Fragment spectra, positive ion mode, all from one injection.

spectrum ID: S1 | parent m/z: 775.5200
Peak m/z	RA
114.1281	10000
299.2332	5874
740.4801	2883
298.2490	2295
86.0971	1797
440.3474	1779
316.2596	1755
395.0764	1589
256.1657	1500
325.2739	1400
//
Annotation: Low-mass fragments fit 114.1281 C7H16N+, 86.0971 C5H12N+. Elutes at 2599 s.

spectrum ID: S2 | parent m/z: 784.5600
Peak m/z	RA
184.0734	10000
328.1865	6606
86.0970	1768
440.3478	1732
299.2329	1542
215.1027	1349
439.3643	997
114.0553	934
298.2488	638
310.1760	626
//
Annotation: Low-mass fragments fit 114.0553 C5H8NO2+, 86.0970 C5H12N+. Elutes at 2599 s.

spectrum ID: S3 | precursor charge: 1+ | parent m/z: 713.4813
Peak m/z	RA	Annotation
114.1281	10000	C7H16N+
299.2331	7847	C16H31N2O3+
86.0971	5537	C5H12N+
283.2269	4277	C17H31O3+
696.4540	3699	C35H62N5O9+ (loss of NH3)
285.1446	3591	C13H21N2O5+
298.2491	3232	C16H32N3O2+
412.3169	2325
437.0847	2212
257.1496	2092	C12H21N2O4+
//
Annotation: Ion formula probably C35H65N6O9+. Estimated probability 0.59. Elutes at 2601 s.

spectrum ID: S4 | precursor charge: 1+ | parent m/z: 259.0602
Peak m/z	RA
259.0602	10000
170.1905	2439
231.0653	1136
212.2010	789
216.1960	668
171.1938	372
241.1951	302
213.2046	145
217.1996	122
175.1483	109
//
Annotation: Composition C14H11O5+; not identified further. This ion alone may not settle the call. Elutes at 2601 s.

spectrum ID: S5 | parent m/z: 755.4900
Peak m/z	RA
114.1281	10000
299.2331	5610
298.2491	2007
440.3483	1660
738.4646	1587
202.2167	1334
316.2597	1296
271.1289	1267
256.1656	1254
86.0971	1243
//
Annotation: Mass differences fit NH3 to 738.4646. Low-mass fragments fit 114.1281 C7H16N+, 86.0971 C5H12N+. Elutes at 2602 s.

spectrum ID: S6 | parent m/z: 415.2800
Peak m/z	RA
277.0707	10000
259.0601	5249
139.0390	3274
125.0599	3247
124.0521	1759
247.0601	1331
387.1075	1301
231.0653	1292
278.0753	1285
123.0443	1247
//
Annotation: Low-mass fragments fit 139.0390 C7H7O3+, 125.0599 C7H9O2+, 123.0443 C7H7O2+. Elutes at 2603 s.

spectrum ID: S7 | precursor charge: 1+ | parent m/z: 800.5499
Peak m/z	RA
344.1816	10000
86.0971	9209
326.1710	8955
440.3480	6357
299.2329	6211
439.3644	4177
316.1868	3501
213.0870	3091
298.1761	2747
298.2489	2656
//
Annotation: Low-mass fragments fit 86.0971 C5H12N+. Often a marker: 86.0971 (leucine or isoleucine immonium); isomers are possible. Elutes at 2604 s.

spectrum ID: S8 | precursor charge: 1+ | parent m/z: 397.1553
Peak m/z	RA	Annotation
144.0444	10000	C9H6NO+
95.0496	4451	C6H7O+
285.1022	3408	C19H13N2O+
224.1070	1914	C15H14NO+
252.1019	1854	C16H14NO2+
257.1073	1366	C18H13N2+
67.0550	1192	C5H7+
280.0968	865	C17H14NO3+
234.0914	712	C16H12NO+
158.0601	621	C10H8NO+
//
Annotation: Ion C25H21N2O3+, likely [M+H]+ of C25H20N2O3; structure open. Estimated probability 0.79. Elutes at 2604 s.

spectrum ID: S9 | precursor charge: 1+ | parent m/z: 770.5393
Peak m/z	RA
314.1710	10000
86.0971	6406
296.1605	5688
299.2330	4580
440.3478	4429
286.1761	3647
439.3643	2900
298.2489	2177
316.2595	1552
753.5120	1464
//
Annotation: Low-mass fragments fit 86.0971 C5H12N+. Often a marker: 86.0971 (leucine or isoleucine immonium); isomers are possible. Elutes at 2605 s.

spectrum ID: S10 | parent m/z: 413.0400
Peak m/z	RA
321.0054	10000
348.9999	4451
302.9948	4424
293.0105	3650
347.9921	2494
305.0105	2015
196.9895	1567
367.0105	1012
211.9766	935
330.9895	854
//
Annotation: Probably not a sample metabolite as such: iron adduct ion, FeC15H19NO9+. Estimated probability 0.89. Elutes at 2606 s.

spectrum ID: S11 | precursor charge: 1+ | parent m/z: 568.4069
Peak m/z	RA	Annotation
269.2110	10000
226.1549	4646	C11H20N3O2+
227.1390	3147	C11H19N2O3+
313.2373	2343
101.0714	2297	C4H9N2O+
324.1552	2252
209.1285	1526	C11H17N2O2+
244.1655	1370	C11H22N3O3+
87.0559	1329	C3H7N2O+
325.2486	1140
//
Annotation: Likely CCCCCCCCCCCCCC(=O)NC(CC(N)=O)C(=O)NC(CCC(N)=O)C(=O)NC(C=O)CC(C)C or a close isomer (C29H53N5O6, [M+H]+). Class: Carboxylic acids and derivatives. Estimated probability 0.71. Elutes at 2607 s.
Chance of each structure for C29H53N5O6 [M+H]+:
  71% CCCCCCCCCCCCCC(=O)NC(CC(N)=O)C(=O)NC(CCC(N)=O)C(=O)NC(C=O)CC(C)C
  29% other

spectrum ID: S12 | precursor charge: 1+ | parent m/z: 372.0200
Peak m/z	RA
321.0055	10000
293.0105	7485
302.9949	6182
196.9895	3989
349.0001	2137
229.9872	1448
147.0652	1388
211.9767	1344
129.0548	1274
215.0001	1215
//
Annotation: Low-mass fragments fit 129.0548 C6H9O3+. Elutes at 2608 s.

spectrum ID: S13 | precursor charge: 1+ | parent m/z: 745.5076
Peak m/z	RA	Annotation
114.1281	10000	C7H16N+
299.2329	5928
710.4697	3137	C36H64N5O9+ (loss of H2O + NH3)
298.2489	2749
316.2595	2047
440.3479	1997	C22H44N6O3+•
271.1288	1979
256.1656	1647	C12H22N3O3+
289.1394	1381
86.0971	1316	C5H12N+
//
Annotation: Ion C36H69N6O10+, likely [M+H]+ of C36H68N6O10; structure open. Class: Carboxylic acids and derivatives. Estimated probability 0.79. Elutes at 2609 s.

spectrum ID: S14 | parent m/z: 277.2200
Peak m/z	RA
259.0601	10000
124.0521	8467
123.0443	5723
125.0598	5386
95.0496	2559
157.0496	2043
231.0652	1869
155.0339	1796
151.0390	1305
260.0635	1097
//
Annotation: No annotation. Elutes at 2610 s.

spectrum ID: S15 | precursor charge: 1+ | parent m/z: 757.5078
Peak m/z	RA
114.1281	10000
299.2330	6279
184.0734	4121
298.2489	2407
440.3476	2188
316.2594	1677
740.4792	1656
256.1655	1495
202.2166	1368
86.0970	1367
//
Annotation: Low-mass fragments fit 114.1281 C7H16N+, 86.0970 C5H12N+. Elutes at 2614 s.

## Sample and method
Organism or sample type: Aspergillus nidulans
MS platform: Q Exactive
Preparation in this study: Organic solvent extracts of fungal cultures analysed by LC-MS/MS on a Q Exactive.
Strain: FGSC A4
Genotype: rpdA knockdown
Extract: organic solvent extract
Data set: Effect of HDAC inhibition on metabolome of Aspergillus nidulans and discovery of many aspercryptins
